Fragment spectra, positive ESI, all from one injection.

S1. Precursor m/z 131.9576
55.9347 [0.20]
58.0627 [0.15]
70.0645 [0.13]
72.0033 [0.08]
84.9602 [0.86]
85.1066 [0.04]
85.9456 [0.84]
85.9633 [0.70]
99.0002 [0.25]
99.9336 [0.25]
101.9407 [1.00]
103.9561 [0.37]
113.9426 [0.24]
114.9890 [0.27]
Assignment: Reads as inorganic or metal-containing ion. Estimated probability 0.80. RT 22.6 min.

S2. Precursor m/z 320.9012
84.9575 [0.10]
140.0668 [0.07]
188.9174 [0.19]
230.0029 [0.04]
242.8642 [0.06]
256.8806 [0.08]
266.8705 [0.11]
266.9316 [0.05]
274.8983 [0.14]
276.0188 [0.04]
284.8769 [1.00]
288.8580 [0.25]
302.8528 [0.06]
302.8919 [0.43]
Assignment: Reads as inorganic or metal-containing ion. Estimated probability 0.65. RT 21.8 min.

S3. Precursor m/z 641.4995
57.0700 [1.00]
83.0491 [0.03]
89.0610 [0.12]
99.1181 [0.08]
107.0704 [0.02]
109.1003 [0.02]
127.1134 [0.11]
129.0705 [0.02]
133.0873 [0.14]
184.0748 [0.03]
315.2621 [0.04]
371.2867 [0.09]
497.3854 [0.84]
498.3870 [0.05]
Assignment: Ion formula probably C37H69O8+. Another ion of the same compound would help confirm this. Estimated probability 0.70. RT 17.8 min.
Peak formulas, by exact mass: 497.3854: C29H53O6+; 57.0700: C4H9+

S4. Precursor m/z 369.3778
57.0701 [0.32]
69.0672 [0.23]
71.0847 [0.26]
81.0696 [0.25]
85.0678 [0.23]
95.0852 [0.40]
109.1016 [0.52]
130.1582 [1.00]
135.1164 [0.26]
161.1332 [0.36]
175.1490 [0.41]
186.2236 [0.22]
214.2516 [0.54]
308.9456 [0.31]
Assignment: No confident formula. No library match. RT 18.2 min.

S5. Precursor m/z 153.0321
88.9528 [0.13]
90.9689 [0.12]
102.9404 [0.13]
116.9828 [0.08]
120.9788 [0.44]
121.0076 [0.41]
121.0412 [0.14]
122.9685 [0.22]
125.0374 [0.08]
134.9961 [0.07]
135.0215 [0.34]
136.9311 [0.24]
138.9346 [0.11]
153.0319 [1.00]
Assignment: Reads as inorganic or metal-containing ion. Estimated probability 0.65. RT 18.9 min.

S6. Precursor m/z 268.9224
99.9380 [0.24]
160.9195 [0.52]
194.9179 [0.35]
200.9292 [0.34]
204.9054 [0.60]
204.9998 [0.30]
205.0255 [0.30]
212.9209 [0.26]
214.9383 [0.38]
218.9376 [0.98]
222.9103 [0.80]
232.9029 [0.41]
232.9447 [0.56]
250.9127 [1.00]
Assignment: Reads as inorganic or metal-containing ion. Estimated probability 0.65. RT 24.9 min.

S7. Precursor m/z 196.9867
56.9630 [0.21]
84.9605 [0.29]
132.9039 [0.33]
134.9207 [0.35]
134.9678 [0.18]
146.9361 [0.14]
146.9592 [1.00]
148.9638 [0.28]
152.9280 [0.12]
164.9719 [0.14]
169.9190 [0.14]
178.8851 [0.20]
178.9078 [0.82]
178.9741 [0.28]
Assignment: Reads as inorganic or metal-containing ion. Estimated probability 0.65. RT 23.8 min.

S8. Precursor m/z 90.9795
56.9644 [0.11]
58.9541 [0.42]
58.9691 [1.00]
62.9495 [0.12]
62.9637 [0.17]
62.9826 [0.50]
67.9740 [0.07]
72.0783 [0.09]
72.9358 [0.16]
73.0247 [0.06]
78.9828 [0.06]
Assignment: Reads as inorganic or metal-containing ion. Estimated probability 0.80. RT 19.4 min.

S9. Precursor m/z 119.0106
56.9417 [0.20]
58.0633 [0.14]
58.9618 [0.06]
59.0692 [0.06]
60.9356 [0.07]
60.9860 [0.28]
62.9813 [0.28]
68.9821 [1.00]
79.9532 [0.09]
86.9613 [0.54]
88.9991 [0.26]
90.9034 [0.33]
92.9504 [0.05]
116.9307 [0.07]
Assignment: Reads as inorganic or metal-containing ion. Estimated probability 0.80. RT 18.8 min.

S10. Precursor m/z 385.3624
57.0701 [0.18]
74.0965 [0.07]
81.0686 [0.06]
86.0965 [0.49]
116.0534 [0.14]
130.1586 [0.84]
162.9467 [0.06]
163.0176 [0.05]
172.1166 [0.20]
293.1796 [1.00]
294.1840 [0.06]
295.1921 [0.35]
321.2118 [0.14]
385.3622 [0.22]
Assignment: C23H49N2S+; most likely C23H48N2S as [M+H]+. No structure assigned. This scan alone may not settle the call. Estimated probability 0.82. RT 18.0 min.
Chance of each structure for C23H48N2S [M+H]+: 0.18 CCCCCCCCCCCCCCNC(=S)N(CCCC)CCCC (in silico); 0.82 something else
Peak formulas, by exact mass: 385.3622: C23H49N2S+ precursor; 172.1166: C9H18NS+; 130.1586: C8H20N+; 116.0534: C5H10NS+; 86.0965: C5H12N+; 74.0965: C4H12N+; 57.0701: C4H9+

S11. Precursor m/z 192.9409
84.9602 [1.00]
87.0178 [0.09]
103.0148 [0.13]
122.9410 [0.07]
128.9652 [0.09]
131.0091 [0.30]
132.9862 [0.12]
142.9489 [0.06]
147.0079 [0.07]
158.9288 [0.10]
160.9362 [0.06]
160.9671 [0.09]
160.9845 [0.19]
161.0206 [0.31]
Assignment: Reads as inorganic or metal-containing ion. Estimated probability 0.65. RT 18.6 min.

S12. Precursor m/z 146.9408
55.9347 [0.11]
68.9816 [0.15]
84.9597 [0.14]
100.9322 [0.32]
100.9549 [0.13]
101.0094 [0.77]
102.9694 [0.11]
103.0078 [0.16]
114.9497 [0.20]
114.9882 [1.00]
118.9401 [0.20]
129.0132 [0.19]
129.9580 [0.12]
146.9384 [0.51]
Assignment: Reads as inorganic or metal-containing ion. Estimated probability 0.80. RT 20.3 min.

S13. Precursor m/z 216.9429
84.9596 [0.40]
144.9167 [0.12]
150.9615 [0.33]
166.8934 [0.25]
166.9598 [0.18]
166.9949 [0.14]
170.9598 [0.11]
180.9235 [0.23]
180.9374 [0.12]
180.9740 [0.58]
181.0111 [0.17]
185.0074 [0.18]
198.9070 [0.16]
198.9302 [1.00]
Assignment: Reads as inorganic or metal-containing ion. Estimated probability 0.65. RT 21.1 min.

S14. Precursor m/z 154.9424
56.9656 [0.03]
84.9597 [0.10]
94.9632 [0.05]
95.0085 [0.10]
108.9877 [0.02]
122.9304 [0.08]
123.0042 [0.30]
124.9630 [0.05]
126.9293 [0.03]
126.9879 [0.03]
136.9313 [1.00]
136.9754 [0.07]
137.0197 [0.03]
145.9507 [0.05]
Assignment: Reads as inorganic or metal-containing ion. This scan alone may not settle the call. Estimated probability 0.77. RT 19.6 min.

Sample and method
Species: Mus musculus
Acquired on: 6545 Q-TOF LC/MS
Extract: chloroform-methanol-water (1:3:1)
Material: bronchoalveolar lavage fluid
Health: ARDS (acute respiratory distress syndrome)
Latitude and longitude as deposited: 40.00 N, 83.02 W
Treatment: IL-4 engineered extracellular vesicles
Project: Untargeted metabolomics of mice BALF (treatment of ARDS with EVs)
